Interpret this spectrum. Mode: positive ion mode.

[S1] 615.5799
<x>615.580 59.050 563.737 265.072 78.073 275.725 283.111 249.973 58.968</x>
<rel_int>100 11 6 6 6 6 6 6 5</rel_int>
Composition C38H76N2NaO2+; not identified further. Another ion of the same compound would help confirm this. Eluted at 571 s.

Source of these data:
Species: Rattus norvegicus
Mass spectrometer: Q Exactive
Setting: site NY
Material: cecum
Extract: 50% MeOH
Method: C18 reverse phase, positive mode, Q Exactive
Dataset: CMI - SEED - Cecum Metabolomics
MassIVE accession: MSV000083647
